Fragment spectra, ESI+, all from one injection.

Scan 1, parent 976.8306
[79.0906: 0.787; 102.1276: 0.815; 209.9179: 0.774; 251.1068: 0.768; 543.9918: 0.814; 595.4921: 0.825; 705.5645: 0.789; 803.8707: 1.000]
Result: Ion formula probably C63H110NO6+. It comes off at 0.1 min. Energy setting: 25.

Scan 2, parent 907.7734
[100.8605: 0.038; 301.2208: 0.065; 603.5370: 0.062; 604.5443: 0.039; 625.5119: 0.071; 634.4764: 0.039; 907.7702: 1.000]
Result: Ion formula C57H104NaO6+; adduct and structure open. This ion alone may not settle the call. It comes off at 0.1 min. Energy setting: 25.

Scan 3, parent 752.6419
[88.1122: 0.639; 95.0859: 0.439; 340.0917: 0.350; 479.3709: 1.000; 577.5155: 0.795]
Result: Ion formula C45H86NO7+; adduct and structure open. A better scan would help confirm this. It comes off at 0.3 min. Energy setting: 25.

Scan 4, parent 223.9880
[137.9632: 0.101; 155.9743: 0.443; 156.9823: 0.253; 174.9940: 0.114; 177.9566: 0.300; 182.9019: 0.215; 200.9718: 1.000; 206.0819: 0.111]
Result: Reads as inorganic or metal-containing ion. It comes off at 0.6 min. Energy setting: 25.

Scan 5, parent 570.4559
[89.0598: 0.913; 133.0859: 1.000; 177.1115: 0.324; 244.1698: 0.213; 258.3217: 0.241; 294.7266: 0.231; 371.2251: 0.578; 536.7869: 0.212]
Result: Ion formula probably C29H64NO9+. This spectrum alone may not be enough to confirm it. It comes off at 0.6 min. Energy setting: 25.
Assigned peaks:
  244.1698 C16H22NO+
  177.1115 C8H17O4+
  133.0859 C6H13O3+
  89.0598 C4H9O2+

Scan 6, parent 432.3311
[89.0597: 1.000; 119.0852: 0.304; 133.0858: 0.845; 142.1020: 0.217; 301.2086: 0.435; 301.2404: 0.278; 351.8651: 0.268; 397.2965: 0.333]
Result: Mass differences fit H2O + NH3 to 397.2965. By mass alone: 119.0852 C9H11+, 89.0597 C4H9O2+. Often a marker: 89.0597 (polyethylene glycol unit); isomers are possible. The spectrum may be mixed. It comes off at 0.6 min. Energy setting: 25.

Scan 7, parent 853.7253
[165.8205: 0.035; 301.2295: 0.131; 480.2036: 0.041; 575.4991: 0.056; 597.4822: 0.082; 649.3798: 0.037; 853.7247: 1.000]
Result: Ion formula probably C55H97O6+. A better scan would help confirm this. It comes off at 0.9 min. Energy setting: 25.

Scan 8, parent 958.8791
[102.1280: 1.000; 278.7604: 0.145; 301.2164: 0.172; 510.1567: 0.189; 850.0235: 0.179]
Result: Ion formula probably C61H116NO6+. It comes off at 0.9 min. Energy setting: 25.
Assigned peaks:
  301.2164 C20H29O2+

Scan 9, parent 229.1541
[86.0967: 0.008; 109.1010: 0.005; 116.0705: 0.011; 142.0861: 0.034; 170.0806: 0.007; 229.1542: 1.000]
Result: C11H21N2O3+; most likely C11H20N2O3 as [M+H]+. No structure assigned. It comes off at 1.0 min. Energy setting: 25.
Assigned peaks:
  229.1542 C11H21N2O3+ precursor
  170.0806 C8H12NO3+ loss of C3H9N
  142.0861 C7H12NO2+ loss of C4H9NO
  116.0705 C5H10NO2+ loss of C6H11NO
  109.1010 C8H13+ loss of C3H8N2O3
  86.0967 C5H12N+ loss of C6H9NO3

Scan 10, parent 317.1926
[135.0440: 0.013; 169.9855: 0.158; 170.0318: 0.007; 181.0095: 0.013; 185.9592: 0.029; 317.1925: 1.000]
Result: Candidate ion formulas, none certain: C14H30NaO6+, score 0.15. It comes off at 1.1 min. Energy setting: 25.

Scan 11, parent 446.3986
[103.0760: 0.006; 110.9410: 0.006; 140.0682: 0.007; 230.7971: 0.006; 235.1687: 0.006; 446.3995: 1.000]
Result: Ion formula probably C29H52NO2+. It comes off at 1.1 min. Energy setting: 25.

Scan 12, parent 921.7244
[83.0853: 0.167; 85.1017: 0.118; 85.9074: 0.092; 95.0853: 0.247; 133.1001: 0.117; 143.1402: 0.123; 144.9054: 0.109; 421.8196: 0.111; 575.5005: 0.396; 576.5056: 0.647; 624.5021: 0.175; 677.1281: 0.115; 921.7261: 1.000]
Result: By mass alone: 95.0853 C7H11+, 85.1017 C6H13+, 83.0853 C6H11+. It comes off at 1.1 min. Energy setting: 25.

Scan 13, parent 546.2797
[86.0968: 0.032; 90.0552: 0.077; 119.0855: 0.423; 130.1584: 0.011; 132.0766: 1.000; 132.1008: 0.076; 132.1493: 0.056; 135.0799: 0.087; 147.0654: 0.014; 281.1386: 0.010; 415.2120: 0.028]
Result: Ion formula C26H45NO9P+; adduct and structure open. A better scan would help confirm this. Much of the strong signal is not assigned to this ion. It comes off at 1.2 min. Energy setting: 25.

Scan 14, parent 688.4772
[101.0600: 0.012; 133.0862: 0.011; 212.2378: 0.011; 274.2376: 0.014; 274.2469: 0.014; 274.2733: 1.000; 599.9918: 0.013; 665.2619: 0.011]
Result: Candidate ion formulas, none certain: C40H66NO8+, score 0.86. If right, neutral C40H65NO8, [M+H]+. It comes off at 1.2 min. Energy setting: 25.

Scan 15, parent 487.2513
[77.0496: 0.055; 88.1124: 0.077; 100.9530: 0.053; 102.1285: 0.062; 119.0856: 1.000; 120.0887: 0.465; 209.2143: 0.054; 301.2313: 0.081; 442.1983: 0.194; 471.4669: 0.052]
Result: By mass alone: 119.0856 C9H11+, 102.1285 C6H16N+, 88.1124 C5H14N+. It comes off at 1.3 min. Energy setting: 25.

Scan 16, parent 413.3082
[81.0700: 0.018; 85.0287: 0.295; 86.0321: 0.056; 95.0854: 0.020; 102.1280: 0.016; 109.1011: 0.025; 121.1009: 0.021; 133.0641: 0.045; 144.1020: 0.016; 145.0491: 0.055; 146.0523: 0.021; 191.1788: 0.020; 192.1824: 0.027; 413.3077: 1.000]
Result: By mass alone: 144.1020 C7H14NO2+, 121.1009 C9H13+, 109.1011 C8H13+, 102.1280 C6H16N+, 95.0854 C7H11+, 85.0287 C4H5O2+, 81.0700 C6H9+. It comes off at 1.3 min. Energy setting: 25.

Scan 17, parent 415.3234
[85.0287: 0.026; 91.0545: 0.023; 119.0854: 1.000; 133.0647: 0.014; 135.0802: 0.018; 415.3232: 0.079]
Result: Ion formula C23H44NO5+; adduct and structure open. Likely class: Fatty Acyls. The selected precursor is its M+1 isotope peak. The spectrum may be mixed. It comes off at 1.4 min. Energy setting: 25.

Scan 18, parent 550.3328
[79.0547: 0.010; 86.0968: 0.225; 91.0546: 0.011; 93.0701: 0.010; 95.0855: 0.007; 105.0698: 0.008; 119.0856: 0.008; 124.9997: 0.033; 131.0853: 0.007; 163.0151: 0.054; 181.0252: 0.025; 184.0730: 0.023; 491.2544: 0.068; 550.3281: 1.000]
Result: By mass alone: 91.0546 C7H7+, 86.0968 C5H12N+. It comes off at 1.5 min. Energy setting: 25.

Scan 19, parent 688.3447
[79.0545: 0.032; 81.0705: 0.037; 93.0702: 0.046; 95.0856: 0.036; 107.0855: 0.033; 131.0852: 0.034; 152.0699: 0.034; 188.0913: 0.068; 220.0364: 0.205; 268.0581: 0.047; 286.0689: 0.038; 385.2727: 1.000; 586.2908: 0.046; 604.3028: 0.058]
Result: Ion formula probably C33H55NO12P+. It comes off at 1.5 min. Energy setting: 25.
Candidates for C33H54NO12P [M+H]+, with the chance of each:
  CCC=CCC=CCC=CCC=CCC=CCC=CCCC(=O)OC(CO)COP(=O)(O)OCCNCC1(O)OCC(O)C(O)C1O 0.33
  CCC=CCC=CCC=CCC=CCC=CCC=CCCC(=O)OCC(O)COP(=O)(O)OCCNCC1(O)OCC(O)C(O)C1O 0.14
  none of these 0.53
Assigned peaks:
  604.3028 C32H47NO8P+ loss of CH8O4
  268.0581 C8H15NO7P+
  220.0364 C7H11NO5P+
  188.0913 C8H14NO4+
  93.0702 C7H9+

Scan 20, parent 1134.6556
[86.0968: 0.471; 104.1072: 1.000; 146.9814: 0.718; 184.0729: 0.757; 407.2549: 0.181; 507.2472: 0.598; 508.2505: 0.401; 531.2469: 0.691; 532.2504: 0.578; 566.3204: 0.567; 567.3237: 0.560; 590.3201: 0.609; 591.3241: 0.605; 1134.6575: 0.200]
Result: By mass alone: 104.1072 C5H14NO+, 86.0968 C5H12N+. Often a marker: 104.1072 (choline); isomers are possible. It comes off at 1.5 min. Energy setting: 25.

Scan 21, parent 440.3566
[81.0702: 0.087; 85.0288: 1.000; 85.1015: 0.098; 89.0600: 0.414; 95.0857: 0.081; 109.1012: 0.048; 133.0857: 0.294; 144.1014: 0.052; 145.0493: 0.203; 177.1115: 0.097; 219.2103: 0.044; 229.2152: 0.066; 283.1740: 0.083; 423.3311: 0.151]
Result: C22H50NO7+; most likely C22H46O7 as [M+NH4]+. No structure assigned. Likely class: Organooxygen compounds. A better scan would help confirm this. The spectrum may be mixed. It comes off at 1.6 min. Energy setting: 25.
Candidates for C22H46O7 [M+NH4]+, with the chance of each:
  CCCCCCCCCCOCCOCCOCCOCCOCCOCCO 0.41
  CC(C)CCCCCCCOCCOCCOCCOCCOCCOCCO 0.05
  none of these 0.54
Assigned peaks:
  423.3311 C22H47O7+ loss of NH3
  219.2103 C16H27+
  177.1115 C8H17O4+
  145.0493 C6H9O4+
  133.0857 C6H13O3+
  109.1012 C8H13+
  95.0857 C7H11+
  89.0600 C4H9O2+
  85.1015 C6H13+
  85.0288 C4H5O2+
  81.0702 C6H9+

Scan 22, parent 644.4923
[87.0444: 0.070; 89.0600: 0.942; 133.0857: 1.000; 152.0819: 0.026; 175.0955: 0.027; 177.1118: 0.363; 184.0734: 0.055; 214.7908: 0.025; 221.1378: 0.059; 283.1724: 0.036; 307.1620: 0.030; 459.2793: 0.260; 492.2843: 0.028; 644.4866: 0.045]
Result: C32H70NO11+; most likely C32H66O11 as [M+NH4]+. No structure assigned. Likely class: Organooxygen compounds. It comes off at 1.8 min. Energy setting: 25.
Candidates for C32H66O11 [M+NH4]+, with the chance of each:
  CCCCCCCCCCCCOCCOCCOCCOCCOCCOCCOCCOCCOCCOCCO 0.37
  CC(C)CC(C)CC(CC(C)C)OCCOCCOCCOCCOCCOCCOCCOCCOCCOCCO 0.06
  CCCCCCCCCCC(C)OCCOCCOCCOCCOCCOCCOCCOCCOCCOCCO (in silico) 0.04
  none of these 0.53
Assigned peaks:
  459.2793 C20H43O11+ loss of C12H27N
  221.1378 C10H21O5+
  177.1118 C8H17O4+
  133.0857 C6H13O3+
  89.0600 C4H9O2+
  87.0444 C4H7O2+

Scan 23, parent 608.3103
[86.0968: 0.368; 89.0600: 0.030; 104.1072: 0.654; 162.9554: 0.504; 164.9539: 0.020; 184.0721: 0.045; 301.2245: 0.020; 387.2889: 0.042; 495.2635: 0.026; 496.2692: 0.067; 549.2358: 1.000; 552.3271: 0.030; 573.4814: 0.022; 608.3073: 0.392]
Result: Ion formula probably C30H52KNO7P+. It comes off at 1.8 min. Energy setting: 25.
Assigned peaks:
  608.3073 C30H52KNO7P+ precursor
  387.2889 C25H39O3+
  162.9554 C2H5KO4P+
  104.1072 C5H14NO+
  86.0968 C5H12N+

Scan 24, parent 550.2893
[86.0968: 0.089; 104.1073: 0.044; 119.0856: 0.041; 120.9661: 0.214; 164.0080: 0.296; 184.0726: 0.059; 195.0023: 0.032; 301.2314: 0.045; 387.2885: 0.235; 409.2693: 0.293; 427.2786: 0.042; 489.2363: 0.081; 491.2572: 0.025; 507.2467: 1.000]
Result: Ion formula C27H46NNaO7P+; adduct and structure open. It comes off at 1.9 min. Energy setting: 25.

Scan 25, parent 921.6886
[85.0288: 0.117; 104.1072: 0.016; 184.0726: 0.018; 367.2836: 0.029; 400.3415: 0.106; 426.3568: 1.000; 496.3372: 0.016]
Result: A weak lead: CAR 20:3, C27H47NO4, [2M+Na]+. This ion alone may not settle the call. It comes off at 2.0 min. Energy setting: 25.
Assigned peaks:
  400.3415 C23H46NO4+
  85.0288 C4H5O2+

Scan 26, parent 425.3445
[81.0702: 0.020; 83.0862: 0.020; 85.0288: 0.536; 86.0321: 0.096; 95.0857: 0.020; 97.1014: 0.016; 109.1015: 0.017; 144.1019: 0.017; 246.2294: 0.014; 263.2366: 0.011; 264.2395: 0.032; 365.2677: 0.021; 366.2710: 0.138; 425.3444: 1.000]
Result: Probably CAR 18:2, C25H46NO4, as [M]+. The selected precursor is its M+1 isotope peak. It comes off at 2.0 min. Energy setting: 25.

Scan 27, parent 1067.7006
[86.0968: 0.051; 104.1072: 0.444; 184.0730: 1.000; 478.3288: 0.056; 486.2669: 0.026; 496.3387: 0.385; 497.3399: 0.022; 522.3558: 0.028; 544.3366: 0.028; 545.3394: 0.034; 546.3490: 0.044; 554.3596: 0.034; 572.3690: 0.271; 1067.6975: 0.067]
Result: By mass alone: 104.1072 C5H14NO+, 86.0968 C5H12N+. Often a marker: 104.1072 (choline); isomers are possible. It comes off at 2.0 min. Energy setting: 25.

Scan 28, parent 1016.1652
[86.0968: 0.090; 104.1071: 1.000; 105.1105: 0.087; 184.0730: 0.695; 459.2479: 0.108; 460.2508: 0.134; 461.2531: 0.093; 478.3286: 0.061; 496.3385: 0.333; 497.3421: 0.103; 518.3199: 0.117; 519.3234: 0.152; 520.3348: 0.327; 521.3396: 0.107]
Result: By mass alone: 104.1071 C5H14NO+, 86.0968 C5H12N+. Often a marker: 104.1071 (choline); isomers are possible. The spectrum may be mixed. It comes off at 2.0 min. Energy setting: 25.

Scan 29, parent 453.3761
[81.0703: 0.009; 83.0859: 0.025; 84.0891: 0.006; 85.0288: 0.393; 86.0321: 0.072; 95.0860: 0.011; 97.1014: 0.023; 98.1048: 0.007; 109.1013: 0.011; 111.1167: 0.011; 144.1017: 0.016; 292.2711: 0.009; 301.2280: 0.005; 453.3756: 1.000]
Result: Ion formula C27H50NO4+; adduct and structure open. Likely class: Fatty Acyls. The selected precursor is its M+1 isotope peak. It comes off at 2.1 min. Energy setting: 25.

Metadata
Organism or sample type: Mus musculus
Instrument: Thermo Q Exactive Plus Orbitrap
Material: liver
Genotype: wild type
Time: 3 h NAC
Treatment: 24 h fasting then N-acetylcysteine
Method: positive mode, reversed phase C18
Run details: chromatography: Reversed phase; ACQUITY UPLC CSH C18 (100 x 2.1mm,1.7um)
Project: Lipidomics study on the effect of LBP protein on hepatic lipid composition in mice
